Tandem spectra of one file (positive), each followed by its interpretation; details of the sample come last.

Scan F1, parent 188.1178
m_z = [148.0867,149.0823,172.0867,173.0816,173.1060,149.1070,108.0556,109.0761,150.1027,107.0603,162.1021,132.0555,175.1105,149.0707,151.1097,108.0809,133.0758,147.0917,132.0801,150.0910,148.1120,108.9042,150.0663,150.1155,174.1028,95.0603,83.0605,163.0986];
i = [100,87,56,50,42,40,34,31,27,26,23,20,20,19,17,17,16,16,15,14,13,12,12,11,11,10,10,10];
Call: Tentative composition C11H14N3+. Retention time: 707 s.
Peaks:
- 83.0605 = C4H7N2+
- 95.0603 = C5H7N2+
- 107.0603 = C6H7N2+
- 108.0556 = C5H6N3+
- 108.0809 = C7H10N+
- 109.0761 = C6H9N2+
- 132.0555 = C7H6N3+
- 132.0801 = C9H10N+
- 133.0758 = C8H9N2+
- 147.0917 = C9H11N2+
- 148.0867 = C8H10N3+
- 148.1120 = C10H14N+
- 149.1070 = C9H13N2+
- 150.1027 = C8H12N3+
- 162.1021 = C9H12N3+
- 172.0867 = C10H10N3+
- 174.1028 = C10H12N3+
- 175.1105 = C10H13N3+•

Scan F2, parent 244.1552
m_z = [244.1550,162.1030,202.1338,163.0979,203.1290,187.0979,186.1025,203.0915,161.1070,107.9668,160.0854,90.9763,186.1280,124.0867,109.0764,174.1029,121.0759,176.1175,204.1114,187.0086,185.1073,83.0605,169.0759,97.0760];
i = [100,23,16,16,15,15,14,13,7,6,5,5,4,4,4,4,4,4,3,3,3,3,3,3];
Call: Tentative composition C13H18N5+. This ion alone may not settle the call. Retention time: 707 s.
Peaks:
- 83.0605 = C4H7N2+
- 97.0760 = C5H9N2+
- 109.0764 = C6H9N2+
- 121.0759 = C7H9N2+
- 124.0867 = C6H10N3+
- 161.1070 = C10H13N2+
- 162.1030 = C9H12N3+
- 163.0979 = C8H11N4+
- 169.0759 = C11H9N2+
- 174.1029 = C10H12N3+
- 176.1175 = C10H14N3+
- 185.1073 = C12H13N2+
- 186.1025 = C11H12N3+
- 187.0979 = C10H11N4+
- 202.1338 = C12H16N3+
- 203.1290 = C11H15N4+
- 244.1550 = precursor

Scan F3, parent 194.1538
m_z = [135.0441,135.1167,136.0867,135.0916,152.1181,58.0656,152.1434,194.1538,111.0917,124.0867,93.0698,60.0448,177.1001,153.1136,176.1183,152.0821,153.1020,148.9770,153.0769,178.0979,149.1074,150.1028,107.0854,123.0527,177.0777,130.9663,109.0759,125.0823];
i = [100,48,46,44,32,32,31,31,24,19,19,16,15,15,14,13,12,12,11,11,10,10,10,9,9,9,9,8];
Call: Tentative composition C12H20NO+. Retention time: 708 s.

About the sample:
Species: Mus musculus
Instrument: Q Exactive
Preparation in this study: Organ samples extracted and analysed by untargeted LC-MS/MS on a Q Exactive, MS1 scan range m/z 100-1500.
Material: lung
Sex: female
Dataset: ABX 3D Mouse Plates 22-28
Tags: 3DMouse
